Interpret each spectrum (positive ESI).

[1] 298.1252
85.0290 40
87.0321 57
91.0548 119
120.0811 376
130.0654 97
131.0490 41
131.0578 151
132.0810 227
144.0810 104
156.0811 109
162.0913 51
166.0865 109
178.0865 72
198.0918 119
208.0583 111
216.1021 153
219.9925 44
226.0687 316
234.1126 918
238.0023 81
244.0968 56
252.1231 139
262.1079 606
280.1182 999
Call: By mass alone: 132.0810 C9H10N+, 120.0811 C8H10N+, 91.0548 C7H7+. Commonly read as 120.0811 (phenylalanine immonium), though other structures fit. Retention 0.8 min.

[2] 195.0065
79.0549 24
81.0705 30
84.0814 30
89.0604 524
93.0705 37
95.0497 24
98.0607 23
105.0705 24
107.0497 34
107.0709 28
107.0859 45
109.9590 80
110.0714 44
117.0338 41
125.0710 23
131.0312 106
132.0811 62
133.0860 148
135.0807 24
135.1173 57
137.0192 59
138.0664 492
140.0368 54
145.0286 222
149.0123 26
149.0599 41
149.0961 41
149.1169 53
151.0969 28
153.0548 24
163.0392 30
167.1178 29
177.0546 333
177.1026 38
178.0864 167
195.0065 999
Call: No annotation. Retention 1.3 min.

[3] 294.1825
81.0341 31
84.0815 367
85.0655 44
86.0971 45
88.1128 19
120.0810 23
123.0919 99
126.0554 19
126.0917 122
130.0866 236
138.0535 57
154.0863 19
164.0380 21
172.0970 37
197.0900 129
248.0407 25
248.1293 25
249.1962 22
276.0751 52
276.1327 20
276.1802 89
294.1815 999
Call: By mass alone: 130.0866 C6H12NO2+, 126.0917 C7H12NO+, 84.0815 C5H10N+. Commonly read as 84.0815 (lysine or pipecolate immonium), though other structures fit. Retention 1.2 min.

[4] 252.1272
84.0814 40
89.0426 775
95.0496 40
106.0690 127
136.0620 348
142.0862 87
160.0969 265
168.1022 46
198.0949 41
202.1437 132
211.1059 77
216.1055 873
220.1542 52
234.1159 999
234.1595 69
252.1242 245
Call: Neutral losses: H2O to 234.1159, 2 H2O to 216.1055, C6H10O4 to 106.0690. Tentative formulas, best first: C10H22NO4S+ (82% of fragment height). The first would be C10H21NO4S as [M+H]+. Retention 0.9 min.

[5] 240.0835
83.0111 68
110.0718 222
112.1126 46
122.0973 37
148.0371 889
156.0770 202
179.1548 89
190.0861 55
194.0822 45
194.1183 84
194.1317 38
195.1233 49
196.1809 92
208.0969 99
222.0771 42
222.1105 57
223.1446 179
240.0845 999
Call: By mass alone: 112.1126 C7H14N+. Retention 0.9 min.

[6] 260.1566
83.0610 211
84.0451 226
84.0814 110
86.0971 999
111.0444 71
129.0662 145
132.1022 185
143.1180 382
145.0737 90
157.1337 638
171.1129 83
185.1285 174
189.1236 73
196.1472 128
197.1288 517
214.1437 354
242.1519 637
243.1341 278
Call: By mass alone: 83.0610 C4H7N2+. Retention 0.7 min.

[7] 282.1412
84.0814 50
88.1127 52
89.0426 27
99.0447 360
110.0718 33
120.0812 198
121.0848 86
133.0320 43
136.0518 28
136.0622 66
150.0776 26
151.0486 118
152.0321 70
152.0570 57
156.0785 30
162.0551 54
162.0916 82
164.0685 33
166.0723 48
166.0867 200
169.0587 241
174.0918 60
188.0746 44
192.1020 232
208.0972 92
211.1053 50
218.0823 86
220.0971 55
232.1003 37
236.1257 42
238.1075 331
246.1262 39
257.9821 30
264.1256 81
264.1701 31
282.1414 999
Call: Best ion formula, uncertain: C11H21N3NaO4+. This ion alone may not settle the call. Retention 0.7 min.

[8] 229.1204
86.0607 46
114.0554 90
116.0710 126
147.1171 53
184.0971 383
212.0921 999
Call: By mass alone: 147.1171 C11H15+, 116.0710 C5H10NO2+, 114.0554 C5H8NO2+. Retention 1.0 min.

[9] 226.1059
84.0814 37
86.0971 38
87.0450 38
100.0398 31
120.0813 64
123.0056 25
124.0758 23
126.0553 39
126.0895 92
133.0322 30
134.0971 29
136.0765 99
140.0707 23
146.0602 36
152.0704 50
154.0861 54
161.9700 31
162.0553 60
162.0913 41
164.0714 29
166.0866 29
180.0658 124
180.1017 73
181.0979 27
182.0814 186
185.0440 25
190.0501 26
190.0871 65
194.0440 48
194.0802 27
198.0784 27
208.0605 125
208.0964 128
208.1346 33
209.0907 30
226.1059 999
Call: Neutral losses: H2O to 208.0964, CH4O to 194.0802, CH2O2 to 180.1017. Best ion formula, uncertain: C9H17NNaO4+. Retention 1.3 min.

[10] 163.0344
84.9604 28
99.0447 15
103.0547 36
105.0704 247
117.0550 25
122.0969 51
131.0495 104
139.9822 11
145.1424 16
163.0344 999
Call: By mass alone: 103.0547 C8H7+. Retention 1.2 min.

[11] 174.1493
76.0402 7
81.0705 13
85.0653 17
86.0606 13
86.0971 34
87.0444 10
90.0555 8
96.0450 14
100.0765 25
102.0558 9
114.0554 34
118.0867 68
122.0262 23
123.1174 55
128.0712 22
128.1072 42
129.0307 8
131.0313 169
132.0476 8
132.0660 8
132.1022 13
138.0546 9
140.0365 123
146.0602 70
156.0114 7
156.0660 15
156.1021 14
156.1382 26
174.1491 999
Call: Neutral losses: H2O to 156.1382, C2H6O to 128.1072, C4H8 to 118.0867. Likely formula C9H19NO2 ([M+H]+, ion C9H20NO2+). Retention 1.4 min.

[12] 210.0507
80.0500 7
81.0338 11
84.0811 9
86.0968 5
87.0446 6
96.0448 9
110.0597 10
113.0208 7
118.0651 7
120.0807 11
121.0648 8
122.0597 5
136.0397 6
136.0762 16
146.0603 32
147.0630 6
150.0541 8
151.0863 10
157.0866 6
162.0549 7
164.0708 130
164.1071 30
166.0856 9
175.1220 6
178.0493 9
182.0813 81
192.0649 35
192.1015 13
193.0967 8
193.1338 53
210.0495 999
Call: By mass alone: 118.0651 C8H8N+, 96.0448 C5H6NO+, 81.0338 C5H5O+. Retention 0.7 min.

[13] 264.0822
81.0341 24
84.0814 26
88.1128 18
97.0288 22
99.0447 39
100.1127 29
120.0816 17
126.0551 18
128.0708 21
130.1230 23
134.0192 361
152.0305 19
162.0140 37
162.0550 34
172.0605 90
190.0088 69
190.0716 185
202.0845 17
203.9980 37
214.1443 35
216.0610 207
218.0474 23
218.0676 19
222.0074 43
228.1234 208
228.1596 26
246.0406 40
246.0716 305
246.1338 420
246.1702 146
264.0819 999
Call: Neutral losses: H2O to 246.0716. By mass alone: 99.0447 C5H7O2+, 84.0814 C5H10N+, 81.0341 C5H5O+. Retention 1.2 min.

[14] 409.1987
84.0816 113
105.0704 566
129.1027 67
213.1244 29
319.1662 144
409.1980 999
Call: By mass alone: 129.1027 C6H13N2O+, 105.0704 C8H9+, 84.0816 C5H10N+. Commonly read as 84.0816 (lysine or pipecolate immonium), though other structures fit. Tentative formulas, best first: C21H25N6O3+ (80% of fragment height). Retention 1.0 min.

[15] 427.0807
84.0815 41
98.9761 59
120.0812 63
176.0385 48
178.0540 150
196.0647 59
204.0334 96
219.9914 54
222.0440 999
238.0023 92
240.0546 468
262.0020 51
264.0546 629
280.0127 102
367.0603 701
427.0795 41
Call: Neutral losses: C2H4O2 to 367.0603. By mass alone: 120.0812 C8H10N+. Tentative formulas, best first: C17H19N2O9S+ (97% of fragment height). The first would be C17H18N2O9S as [M+H]+. Retention 0.8 min.

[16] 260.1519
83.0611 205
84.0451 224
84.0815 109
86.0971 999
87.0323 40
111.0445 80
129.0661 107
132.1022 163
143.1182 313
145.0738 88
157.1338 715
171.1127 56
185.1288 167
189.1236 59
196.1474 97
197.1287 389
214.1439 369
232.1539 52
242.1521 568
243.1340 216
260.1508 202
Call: Likely formula C12H21NO5 ([M+H]+, ion C12H22NO5+). Some main peaks are unassigned, so the spectrum may be mixed. Retention 0.7 min.

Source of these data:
Organism: Mus musculus
Mass spectrometer: Q Exactive
Study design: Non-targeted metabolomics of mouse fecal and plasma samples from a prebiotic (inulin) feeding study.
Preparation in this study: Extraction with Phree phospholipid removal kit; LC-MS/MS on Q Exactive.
Sample metadata: extract: Phree phospholipid removal kit; treatment: inulin prebiotic; material: feces
Data set: Plasma and Fecal Samples
